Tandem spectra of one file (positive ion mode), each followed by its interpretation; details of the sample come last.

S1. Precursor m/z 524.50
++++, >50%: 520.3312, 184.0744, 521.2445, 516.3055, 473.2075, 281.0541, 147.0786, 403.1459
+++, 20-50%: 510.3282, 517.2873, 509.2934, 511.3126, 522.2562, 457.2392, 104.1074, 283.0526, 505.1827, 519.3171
Reads as siloxane background ion. A better scan would help confirm this. It comes off at 16.5 min.

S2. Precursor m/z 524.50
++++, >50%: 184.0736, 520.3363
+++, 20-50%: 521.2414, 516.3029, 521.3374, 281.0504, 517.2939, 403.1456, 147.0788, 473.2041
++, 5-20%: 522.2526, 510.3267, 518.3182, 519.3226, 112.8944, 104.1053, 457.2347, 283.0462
Reads as siloxane background ion. A better scan would help confirm this. It comes off at 16.5 min.

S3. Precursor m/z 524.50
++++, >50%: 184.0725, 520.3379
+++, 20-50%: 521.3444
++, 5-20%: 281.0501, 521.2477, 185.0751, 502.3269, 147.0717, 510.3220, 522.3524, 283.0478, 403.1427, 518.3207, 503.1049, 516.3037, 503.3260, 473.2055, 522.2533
Reads as siloxane background ion. A better scan would help confirm this. It comes off at 16.5 min.

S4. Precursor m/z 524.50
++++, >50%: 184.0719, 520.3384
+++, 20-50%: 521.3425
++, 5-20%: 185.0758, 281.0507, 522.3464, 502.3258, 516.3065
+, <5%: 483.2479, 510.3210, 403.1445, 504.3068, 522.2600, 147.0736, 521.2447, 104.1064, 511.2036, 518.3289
Reads as siloxane background ion. A better scan would help confirm this. It comes off at 16.5 min.

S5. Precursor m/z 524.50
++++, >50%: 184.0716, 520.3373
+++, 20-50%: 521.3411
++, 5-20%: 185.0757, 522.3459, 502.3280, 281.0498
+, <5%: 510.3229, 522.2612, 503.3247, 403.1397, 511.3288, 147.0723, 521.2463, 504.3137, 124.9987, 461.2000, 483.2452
Reads as siloxane background ion. A better scan would help confirm this. It comes off at 16.6 min.

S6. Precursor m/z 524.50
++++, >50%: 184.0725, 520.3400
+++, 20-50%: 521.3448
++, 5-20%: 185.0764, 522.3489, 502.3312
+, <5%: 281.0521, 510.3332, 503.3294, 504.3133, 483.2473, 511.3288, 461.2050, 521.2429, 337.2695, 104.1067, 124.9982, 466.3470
Reads as siloxane background ion. A better scan would help confirm this. It comes off at 16.6 min.

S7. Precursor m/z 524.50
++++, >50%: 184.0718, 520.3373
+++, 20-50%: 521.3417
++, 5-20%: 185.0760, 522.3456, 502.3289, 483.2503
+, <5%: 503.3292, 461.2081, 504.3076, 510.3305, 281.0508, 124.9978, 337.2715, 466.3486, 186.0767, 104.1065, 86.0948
Reads as siloxane background ion. A better scan would help confirm this. It comes off at 16.6 min.

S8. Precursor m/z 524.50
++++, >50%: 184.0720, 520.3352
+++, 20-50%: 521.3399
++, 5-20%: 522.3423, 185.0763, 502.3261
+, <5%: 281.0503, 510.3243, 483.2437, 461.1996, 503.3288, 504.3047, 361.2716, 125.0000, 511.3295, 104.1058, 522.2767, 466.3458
Reads as siloxane background ion. A better scan would help confirm this. It comes off at 16.6 min.

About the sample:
Organism or sample type: Homo sapiens
MS platform: TripleTOF 5600+
Study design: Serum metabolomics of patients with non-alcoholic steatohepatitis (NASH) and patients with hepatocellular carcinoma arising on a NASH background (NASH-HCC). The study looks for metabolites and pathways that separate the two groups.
Clinical group: NASH without carcinoma
Method: SWATH positive mode
Material: serum
Dataset: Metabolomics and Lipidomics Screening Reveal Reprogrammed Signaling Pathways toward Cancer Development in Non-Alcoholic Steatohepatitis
